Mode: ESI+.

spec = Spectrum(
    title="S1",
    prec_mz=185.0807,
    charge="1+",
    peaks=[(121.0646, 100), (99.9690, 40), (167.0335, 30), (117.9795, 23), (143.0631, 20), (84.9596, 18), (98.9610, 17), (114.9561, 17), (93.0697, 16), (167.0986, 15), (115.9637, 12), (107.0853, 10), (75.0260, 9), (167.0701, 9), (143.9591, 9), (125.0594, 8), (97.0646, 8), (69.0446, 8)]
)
Likely formula C9H12O4 ([M+H]+, ion C9H13O4+). Much of the strong signal is not assigned to this ion. It comes off at 164 s.

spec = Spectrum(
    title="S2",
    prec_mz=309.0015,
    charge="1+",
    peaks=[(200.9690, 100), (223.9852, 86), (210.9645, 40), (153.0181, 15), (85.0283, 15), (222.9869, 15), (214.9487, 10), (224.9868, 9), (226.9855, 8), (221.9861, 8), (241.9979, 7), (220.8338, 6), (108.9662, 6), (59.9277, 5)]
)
Reads as inorganic or metal-containing ion. It comes off at 174 s.

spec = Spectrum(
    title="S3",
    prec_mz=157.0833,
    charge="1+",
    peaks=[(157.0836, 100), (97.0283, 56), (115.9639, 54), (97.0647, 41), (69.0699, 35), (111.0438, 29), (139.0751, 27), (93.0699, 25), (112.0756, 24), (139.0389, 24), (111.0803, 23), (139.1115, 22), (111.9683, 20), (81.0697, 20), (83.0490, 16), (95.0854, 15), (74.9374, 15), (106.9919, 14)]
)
Best ion formula, uncertain: C6H14NaO3+. This scan alone may not settle the call. It comes off at 163 s.

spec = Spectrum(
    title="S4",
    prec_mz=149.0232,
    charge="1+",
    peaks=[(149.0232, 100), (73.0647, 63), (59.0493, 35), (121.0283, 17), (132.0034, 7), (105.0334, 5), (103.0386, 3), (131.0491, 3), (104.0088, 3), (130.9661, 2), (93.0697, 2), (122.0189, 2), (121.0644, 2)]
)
Best ion formula, uncertain: C8H5O3+. This scan alone may not settle the call. It comes off at 167 s.

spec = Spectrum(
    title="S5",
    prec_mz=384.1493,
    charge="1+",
    peaks=[(97.0283, 100, "C5H5O2+"), (157.0491, 53, "C7H9O4+"), (153.0179, 49, "C7H5O4+"), (115.0388, 47, "C5H7O3+"), (167.0699, 29, "C9H11O3+"), (252.0732, 23), (85.0282, 22, "C4H5O2+"), (69.0334, 22, "C4H5O+"), (153.0543, 17, "C8H9O3+"), (96.0439, 6), (137.0596, 5, "C8H9O2+"), (73.0281, 4, "C3H5O2+"), (187.1320, 4), (324.7120, 3)]
)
Likely formula C14H22O11 ([M+NH4]+, ion C14H26NO11+). Class: Organooxygen compounds. It comes off at 171 s.

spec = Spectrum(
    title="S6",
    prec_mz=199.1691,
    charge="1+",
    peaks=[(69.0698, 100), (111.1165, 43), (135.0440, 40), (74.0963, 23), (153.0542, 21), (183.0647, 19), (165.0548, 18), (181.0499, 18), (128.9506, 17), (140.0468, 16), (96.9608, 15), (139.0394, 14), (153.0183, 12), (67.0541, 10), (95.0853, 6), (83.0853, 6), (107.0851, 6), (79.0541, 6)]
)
Likely formula C12H22O2 ([M+H]+, ion C12H23O2+). Much of the strong signal is not assigned to this ion. It comes off at 162 s.

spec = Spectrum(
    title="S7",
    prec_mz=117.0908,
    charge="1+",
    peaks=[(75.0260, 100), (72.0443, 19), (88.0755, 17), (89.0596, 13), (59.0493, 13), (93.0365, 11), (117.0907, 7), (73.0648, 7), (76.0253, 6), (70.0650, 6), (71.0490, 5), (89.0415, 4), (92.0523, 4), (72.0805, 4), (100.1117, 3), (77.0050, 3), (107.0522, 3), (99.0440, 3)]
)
Best ion formula, uncertain: C6H13O2+. This scan alone may not settle the call. Much of the strong signal is not assigned to this ion. It comes off at 177 s.

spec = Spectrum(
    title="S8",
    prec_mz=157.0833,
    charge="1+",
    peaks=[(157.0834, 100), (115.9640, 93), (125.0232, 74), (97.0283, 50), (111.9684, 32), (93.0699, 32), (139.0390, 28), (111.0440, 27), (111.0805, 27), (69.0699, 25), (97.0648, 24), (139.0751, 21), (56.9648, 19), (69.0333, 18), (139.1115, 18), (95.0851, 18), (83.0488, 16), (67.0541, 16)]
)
Best ion formula, uncertain: C6H14NaO3+. This scan alone may not settle the call. Much of the strong signal is not assigned to this ion. It comes off at 173 s.

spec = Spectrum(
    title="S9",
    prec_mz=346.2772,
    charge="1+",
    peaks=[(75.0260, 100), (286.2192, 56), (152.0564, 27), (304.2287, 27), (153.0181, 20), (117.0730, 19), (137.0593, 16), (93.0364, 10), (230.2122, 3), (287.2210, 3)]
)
Candidate ion formulas, none certain: C19H40NO2S+ (54% of fragment height). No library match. It comes off at 167 s.

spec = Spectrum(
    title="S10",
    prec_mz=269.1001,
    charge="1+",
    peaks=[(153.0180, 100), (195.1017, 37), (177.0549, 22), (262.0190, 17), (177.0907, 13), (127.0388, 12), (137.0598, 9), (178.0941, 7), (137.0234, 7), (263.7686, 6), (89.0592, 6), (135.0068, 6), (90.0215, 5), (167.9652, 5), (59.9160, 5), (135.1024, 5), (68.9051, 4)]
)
Fragments with one fitting formula: 127.0388 C6H7O3+, 89.0592 C4H9O2+. No formula scored well. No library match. It comes off at 172 s.

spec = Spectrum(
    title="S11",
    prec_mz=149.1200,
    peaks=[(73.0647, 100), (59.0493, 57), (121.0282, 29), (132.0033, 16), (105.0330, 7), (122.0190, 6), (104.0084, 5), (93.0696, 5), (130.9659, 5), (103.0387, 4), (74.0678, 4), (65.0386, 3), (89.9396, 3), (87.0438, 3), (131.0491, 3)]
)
Fragments with one fitting formula: 93.0696 C7H9+. No formula scored well. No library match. It comes off at 175 s.

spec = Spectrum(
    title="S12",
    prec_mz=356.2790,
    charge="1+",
    peaks=[(161.0957, 100, "C11H13O+"), (249.1845, 78), (177.0907, 41, "C11H13O2+"), (153.0181, 41), (176.1194, 30, "C12H16O+•"), (118.0774, 16, "C9H10+•"), (250.1889, 8), (73.0465, 4), (137.0594, 4)]
)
[M+NH4]+ of C20H34O4; best candidate, uncertain: 1,4-bis(2-tert-butylperoxypropan-2-yl)benzene, CC(C)(C)OOC(C)(C)c1ccc(C(C)(C)OOC(C)(C)C)cc1. It comes off at 166 s.
Possible structures for C20H34O4 [M+NH4]+ (probability): 1,4-bis(2-tert-butylperoxypropan-2-yl)benzene, CC(C)(C)OOC(C)(C)c1ccc(C(C)(C)OOC(C)(C)C)cc1 (0.55) | something else (0.45)

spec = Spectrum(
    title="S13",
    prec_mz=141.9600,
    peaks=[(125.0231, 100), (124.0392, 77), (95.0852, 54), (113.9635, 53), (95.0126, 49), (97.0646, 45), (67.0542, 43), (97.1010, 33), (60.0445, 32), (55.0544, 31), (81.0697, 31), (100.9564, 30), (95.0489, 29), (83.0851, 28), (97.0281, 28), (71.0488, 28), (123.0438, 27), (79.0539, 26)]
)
No formula scored well. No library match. It comes off at 166 s.

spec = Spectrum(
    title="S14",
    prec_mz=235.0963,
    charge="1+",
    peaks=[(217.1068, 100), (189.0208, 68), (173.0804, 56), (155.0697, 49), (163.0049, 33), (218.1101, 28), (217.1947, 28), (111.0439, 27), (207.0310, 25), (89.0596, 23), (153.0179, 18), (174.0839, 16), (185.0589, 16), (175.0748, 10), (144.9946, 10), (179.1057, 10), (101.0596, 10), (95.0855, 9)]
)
Likely formula C13H14O4 ([M+H]+, ion C13H15O4+). It comes off at 176 s.

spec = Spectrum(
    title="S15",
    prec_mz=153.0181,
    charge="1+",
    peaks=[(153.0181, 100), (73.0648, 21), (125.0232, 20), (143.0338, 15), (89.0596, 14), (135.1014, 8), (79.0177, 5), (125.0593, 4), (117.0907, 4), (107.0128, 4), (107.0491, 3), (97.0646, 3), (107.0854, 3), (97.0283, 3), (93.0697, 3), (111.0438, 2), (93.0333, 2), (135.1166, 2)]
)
Best ion formula, uncertain: C7H5O4+. It comes off at 161 s.

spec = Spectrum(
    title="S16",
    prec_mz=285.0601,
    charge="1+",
    peaks=[(153.0180, 100, "C7H5O4+"), (221.9841, 28), (253.0861, 14), (198.9687, 8), (160.9763, 8), (167.0707, 7, "C9H11O3+"), (62.9997, 7), (98.9839, 6), (137.0596, 6, "C8H9O2+"), (203.0230, 5), (97.0281, 5, "C5H5O2+"), (155.0345, 5, "C7H7O4+"), (233.0804, 5), (161.0956, 4), (161.0594, 4, "C10H9O2+"), (171.0290, 4, "C7H7O5+"), (69.0335, 4, "C4H5O+"), (176.1185, 4)]
)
Best ion formula, uncertain: C12H13O8+. It comes off at 167 s.

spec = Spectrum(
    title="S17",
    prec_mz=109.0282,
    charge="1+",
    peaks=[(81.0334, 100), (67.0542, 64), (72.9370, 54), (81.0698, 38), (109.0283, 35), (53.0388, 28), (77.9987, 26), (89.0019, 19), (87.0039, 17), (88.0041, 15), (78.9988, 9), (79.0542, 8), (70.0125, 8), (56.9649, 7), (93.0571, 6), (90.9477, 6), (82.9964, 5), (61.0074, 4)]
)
The ion is C6H5O2+. May be an in-source fragment. It comes off at 166 s.

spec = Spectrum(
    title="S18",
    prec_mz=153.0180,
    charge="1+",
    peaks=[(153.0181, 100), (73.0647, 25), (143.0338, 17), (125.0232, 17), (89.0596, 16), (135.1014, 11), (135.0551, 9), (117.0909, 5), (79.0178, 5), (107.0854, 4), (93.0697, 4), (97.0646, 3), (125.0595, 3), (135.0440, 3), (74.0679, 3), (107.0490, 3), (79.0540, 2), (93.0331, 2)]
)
Best ion formula, uncertain: C7H5O4+. It comes off at 172 s.

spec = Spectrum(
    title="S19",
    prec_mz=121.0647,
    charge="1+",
    peaks=[(121.0645, 100, "C8H9O+ (precursor)"), (93.0697, 24, "C7H9+ (loss of CO)"), (84.9595, 22), (91.0541, 17, "C7H7+ (loss of CH2O)"), (77.0383, 11, "C6H5+ (loss of C2H4O)"), (104.0085, 11), (95.0489, 9, "C6H7O+ (loss of C2H2)"), (103.0537, 3, "C8H7+ (loss of H2O)"), (105.0331, 3, "C7H5O+ (loss of CH4)"), (59.0491, 3), (117.9592, 3), (94.0649, 3), (85.9453, 3), (65.0383, 3, "C5H5+ (loss of C3H4O)"), (79.0539, 3, "C6H7+ (loss of C2H2O)"), (105.0697, 3), (103.9551, 3), (62.9287, 3)]
)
The ion is C8H9O+. This scan alone may not settle the call. It comes off at 170 s.

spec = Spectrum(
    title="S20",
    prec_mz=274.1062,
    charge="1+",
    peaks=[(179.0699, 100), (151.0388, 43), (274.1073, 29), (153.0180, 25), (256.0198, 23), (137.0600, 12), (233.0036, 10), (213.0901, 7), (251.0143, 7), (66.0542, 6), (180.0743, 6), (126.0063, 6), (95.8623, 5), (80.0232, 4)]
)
Candidate ion formulas, none certain: C15H16NO4+ (56% of fragment height). The first would be C15H15NO4 as [M+H]+. Assuming C15H16NO4+: peaks explained: 213.0901 C14H13O2+, 179.0699 C10H11O3+, 153.0180 C7H5O4+, 151.0388 C8H7O3+, 137.0600 C8H9O2+. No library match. It comes off at 174 s.

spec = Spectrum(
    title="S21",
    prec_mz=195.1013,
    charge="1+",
    peaks=[(163.0751, 100, "C10H11O2+ (loss of CH4O)"), (81.0334, 60, "C5H5O+"), (177.1633, 40), (177.0909, 38, "C11H13O2+ (loss of H2O)"), (89.0595, 26), (113.9634, 18), (163.0386, 17), (121.1007, 17, "C9H13+ (loss of C2H2O3)"), (135.0437, 16, "C8H7O2+ (loss of C3H8O)"), (121.0646, 14, "C8H9O+ (loss of C3H6O2)"), (167.0340, 14), (113.9403, 14), (150.0910, 14), (126.9717, 13), (95.0854, 13, "C7H11+"), (149.0598, 11, "C9H9O2+ (loss of C2H6O)"), (109.0281, 11, "C6H5O2+ (loss of C5H10O)"), (75.0438, 10, "C3H7O2+")]
)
Likely formula C11H14O3 ([M+H]+, ion C11H15O3+). It comes off at 162 s.

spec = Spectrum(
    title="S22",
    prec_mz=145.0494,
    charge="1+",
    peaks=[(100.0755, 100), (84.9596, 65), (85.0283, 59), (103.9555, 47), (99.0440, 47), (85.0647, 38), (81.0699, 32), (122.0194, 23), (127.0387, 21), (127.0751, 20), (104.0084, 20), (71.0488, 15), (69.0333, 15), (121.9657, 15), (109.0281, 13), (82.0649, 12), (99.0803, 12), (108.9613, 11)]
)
Best ion formula, uncertain: C6H9O4+. Much of the strong signal is not assigned to this ion. It comes off at 165 s.

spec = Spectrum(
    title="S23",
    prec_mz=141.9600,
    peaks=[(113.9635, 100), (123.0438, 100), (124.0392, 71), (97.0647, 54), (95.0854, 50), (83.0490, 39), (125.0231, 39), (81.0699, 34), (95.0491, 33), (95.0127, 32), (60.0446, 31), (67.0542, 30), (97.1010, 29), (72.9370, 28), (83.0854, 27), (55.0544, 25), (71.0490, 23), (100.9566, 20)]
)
No formula scored well. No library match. It comes off at 176 s.

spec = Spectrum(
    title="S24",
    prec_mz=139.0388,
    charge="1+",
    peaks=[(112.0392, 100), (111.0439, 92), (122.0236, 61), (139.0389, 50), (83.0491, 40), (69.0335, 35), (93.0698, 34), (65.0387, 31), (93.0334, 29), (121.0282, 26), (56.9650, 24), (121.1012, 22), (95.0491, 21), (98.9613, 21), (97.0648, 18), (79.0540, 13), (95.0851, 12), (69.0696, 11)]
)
Likely formula C7H6O3 ([M+H]+, ion C7H7O3+). It comes off at 162 s.

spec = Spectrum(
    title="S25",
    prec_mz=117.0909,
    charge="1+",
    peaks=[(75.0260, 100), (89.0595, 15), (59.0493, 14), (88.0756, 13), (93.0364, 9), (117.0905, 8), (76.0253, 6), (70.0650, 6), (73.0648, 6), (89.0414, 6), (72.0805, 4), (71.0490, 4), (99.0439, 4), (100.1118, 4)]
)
Best ion formula, uncertain: C6H13O2+. This scan alone may not settle the call. Much of the strong signal is not assigned to this ion. It comes off at 166 s.

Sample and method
Listed for the study as a whole: Bacteria, Fungi
Instrument: Q Exactive Plus
Study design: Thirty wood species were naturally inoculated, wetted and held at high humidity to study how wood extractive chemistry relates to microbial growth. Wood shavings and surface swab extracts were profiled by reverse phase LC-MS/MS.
Run details: extract: 50% methanol soak; material: wood shavings extract; method: reverse phase LC-MS/MS, Q Exactive Plus
Data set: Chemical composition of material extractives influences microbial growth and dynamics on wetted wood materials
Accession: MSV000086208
